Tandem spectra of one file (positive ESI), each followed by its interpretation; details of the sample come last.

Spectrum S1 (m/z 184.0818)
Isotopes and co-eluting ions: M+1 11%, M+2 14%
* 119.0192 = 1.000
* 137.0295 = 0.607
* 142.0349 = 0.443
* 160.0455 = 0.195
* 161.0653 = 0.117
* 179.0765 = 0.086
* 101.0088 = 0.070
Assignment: Reads as magnesium adduct ion (MgC7H14NO3+). Confidence 0.67. Retention time: 0.9 min.

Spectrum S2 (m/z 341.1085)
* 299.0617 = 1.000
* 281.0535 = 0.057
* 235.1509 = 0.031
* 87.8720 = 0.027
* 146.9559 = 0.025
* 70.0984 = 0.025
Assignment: Likely siloxane background ion. This scan alone may not settle the call. Confidence 0.93. Retention time: 0.9 min.

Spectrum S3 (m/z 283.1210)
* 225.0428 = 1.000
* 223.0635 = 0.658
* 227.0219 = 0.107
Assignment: Likely siloxane background ion. Confidence 0.95. Retention time: 0.9 min.

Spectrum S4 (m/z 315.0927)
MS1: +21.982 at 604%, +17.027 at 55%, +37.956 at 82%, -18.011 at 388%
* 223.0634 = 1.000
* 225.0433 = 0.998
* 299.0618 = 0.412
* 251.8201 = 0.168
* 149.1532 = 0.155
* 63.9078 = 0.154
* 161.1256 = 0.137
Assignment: Likely siloxane background ion. Confidence 0.95. Retention time: 0.9 min.

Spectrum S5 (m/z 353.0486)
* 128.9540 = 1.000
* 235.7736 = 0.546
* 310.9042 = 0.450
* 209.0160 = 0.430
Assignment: Likely inorganic or metal-containing ion. Confidence 0.65. Retention time: 0.9 min.

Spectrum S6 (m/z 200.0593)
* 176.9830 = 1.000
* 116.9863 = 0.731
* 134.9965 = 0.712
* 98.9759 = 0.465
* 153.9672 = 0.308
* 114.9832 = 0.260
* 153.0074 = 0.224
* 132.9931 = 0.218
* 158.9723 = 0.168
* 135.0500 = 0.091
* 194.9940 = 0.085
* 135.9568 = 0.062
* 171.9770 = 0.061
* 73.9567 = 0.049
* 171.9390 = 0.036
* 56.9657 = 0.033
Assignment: Reads as calcium adduct ion (CaC8H13N2Na+). Confidence 0.68. The spectrum may be mixed. Retention time: 0.9 min.

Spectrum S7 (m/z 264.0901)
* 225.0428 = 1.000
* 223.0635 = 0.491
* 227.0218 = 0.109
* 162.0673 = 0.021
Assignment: Likely siloxane background ion. Confidence 0.95. Retention time: 0.9 min.

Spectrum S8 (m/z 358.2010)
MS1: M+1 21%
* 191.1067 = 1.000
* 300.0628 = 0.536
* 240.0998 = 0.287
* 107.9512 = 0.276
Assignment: Tentative composition C21H28NO4+. Retention time: 0.9 min.

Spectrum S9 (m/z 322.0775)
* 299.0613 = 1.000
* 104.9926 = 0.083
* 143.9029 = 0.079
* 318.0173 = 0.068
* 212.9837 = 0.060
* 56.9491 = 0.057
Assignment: Likely siloxane background ion. This scan alone may not settle the call. Confidence 0.93. Retention time: 0.9 min.

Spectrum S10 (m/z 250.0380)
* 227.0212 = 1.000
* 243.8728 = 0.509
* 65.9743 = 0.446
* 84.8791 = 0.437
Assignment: Likely inorganic or metal-containing ion. Confidence 0.65. Retention time: 0.9 min.

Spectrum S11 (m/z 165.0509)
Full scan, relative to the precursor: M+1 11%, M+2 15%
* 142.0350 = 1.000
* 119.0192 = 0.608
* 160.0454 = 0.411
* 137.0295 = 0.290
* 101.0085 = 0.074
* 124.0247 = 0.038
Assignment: Reads as magnesium adduct ion (MgC6H9N2O2+). Confidence 0.76. Retention time: 0.9 min.

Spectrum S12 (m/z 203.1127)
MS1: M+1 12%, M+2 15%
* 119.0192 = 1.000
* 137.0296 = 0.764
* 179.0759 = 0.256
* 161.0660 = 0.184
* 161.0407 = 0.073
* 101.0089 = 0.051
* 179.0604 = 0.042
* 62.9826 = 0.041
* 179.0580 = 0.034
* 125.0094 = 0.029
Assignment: Reads as magnesium adduct ion (MgC8H19O4+). Confidence 0.80. Retention time: 0.9 min.

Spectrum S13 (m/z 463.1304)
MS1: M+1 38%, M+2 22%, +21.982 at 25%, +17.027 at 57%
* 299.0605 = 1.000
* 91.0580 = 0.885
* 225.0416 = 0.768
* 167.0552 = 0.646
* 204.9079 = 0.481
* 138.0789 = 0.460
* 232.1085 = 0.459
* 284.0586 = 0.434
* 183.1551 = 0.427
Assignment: Tentative composition C23H22F3N2O3S+. Confidence 0.87. Retention time: 0.9 min.
Fragment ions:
m/z 284.0586 C10H13F3NO3S+
m/z 225.0416 C8H11F2O3S+
m/z 167.0552 C6H12FO2S+
m/z 138.0789 C7H10N2O+•
m/z 91.0580 C4H11S+

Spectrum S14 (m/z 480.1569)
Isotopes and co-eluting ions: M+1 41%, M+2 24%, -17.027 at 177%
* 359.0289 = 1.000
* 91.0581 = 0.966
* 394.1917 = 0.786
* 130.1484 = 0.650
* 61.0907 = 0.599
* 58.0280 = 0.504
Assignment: Tentative composition C23H25F3N3O3S+. This scan alone may not settle the call. Confidence 0.72. Retention time: 0.9 min.
Fragment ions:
m/z 394.1917 C23H25FN3O2+ (F2OS lost)
m/z 91.0581 C4H11S+
m/z 58.0280 C2H4NO+

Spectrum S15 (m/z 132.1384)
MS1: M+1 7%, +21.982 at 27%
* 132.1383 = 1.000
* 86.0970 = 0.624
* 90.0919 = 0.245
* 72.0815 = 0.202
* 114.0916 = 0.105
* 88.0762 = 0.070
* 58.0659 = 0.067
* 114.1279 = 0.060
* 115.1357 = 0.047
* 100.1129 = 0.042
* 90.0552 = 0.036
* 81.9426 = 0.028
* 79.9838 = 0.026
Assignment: C7H18NO+; most likely C7H17NO as [M+H]+. No structure assigned. Likely class: Organonitrogen compounds. Confidence 0.78. Retention time: 0.9 min.
Fragment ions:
m/z 132.1383 precursor
m/z 114.1279 C7H16N+ (H2O lost)
m/z 100.1129 C6H14N+ (CH4O lost)
m/z 90.0919 C4H12NO+ (C3H6 lost)
m/z 88.0762 C4H10NO+ (C3H8 lost)
m/z 86.0970 C5H12N+ (C2H6O lost)
m/z 72.0815 C4H10N+ (C3H8O lost)
m/z 58.0659 C3H8N+ (C4H10O lost)
Chance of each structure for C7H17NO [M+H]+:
N-methyl-N-propylpropan-1-amine oxide, CCC[N+](C)([O-])CCC (in silico): 0.13
not listed: 0.87

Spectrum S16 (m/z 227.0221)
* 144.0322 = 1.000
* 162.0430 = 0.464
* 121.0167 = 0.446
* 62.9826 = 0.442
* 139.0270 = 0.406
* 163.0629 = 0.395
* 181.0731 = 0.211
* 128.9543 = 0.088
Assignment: Ranked ion formulas (unconfirmed): C9H8ClN2O3+, score 0.31. The spectrum may be mixed. Retention time: 1.0 min.

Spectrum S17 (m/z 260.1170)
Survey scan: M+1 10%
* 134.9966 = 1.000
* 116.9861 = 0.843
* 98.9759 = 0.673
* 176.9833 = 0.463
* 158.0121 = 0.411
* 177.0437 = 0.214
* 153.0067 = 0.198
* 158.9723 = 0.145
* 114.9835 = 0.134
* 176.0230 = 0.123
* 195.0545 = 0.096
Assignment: Reads as calcium adduct ion (CaC10H22NO4+). Confidence 0.93. Retention time: 1.0 min.

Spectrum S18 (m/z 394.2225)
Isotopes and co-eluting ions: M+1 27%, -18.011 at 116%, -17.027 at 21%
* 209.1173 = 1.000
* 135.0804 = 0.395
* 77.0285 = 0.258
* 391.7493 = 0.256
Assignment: [M+NH4]+ of C21H28O6, probably Bisphenol A bis(2,3-dihydroxypropyl) ether, CC(C)(c1ccc(OCC(O)CO)cc1)c1ccc(OCC(O)CO)cc1. Likely class: Benzene and substituted derivatives. Confidence 0.89. Retention time: 1.0 min.
Fragment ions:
m/z 209.1173 C12H17O3+ from *C(C)(C)c1ccc(OCC(O)CO)cc1
m/z 135.0804 C9H11O+
Chance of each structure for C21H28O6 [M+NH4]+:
Bisphenol A bis(2,3-dihydroxypropyl) ether, CC(C)(c1ccc(OCC(O)CO)cc1)c1ccc(OCC(O)CO)cc1: 0.89
not listed: 0.11

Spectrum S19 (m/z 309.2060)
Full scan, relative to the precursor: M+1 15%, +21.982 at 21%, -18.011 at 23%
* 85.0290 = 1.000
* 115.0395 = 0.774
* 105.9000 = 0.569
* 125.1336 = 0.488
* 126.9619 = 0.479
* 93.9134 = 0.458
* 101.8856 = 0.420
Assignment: Tentative composition C18H29O4+. Confidence 0.75. Retention time: 1.0 min.
Fragment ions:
m/z 125.1336 C9H17+
m/z 115.0395 C5H7O3+
m/z 85.0290 C4H5O2+
Chance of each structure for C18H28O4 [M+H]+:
5-O-Methylembelin, CCCCCCCCCCCC1=C(O)C(=O)C=C(OC)C1=O: 0.30
not listed: 0.70

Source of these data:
Sample origin: Homo sapiens
Acquired on: Thermo Scientific Q Exactive Orbitrap
Treatment: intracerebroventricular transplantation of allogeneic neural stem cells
Time: run-in start (before transplantation)
Material: cerebrospinal fluid
Clinical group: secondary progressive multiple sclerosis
Method: lipidomics positive mode
This injection: time group: START
Data set: Intracerebroventricular Transplantation of Foetal Allogeneic Neural Stem Cells in Patients with Secondary Progressive Multiple Sclerosis (hNSC-SPMS): a phase I dose-escalation clinical trial - Metabolomics Analysis of Human CSF
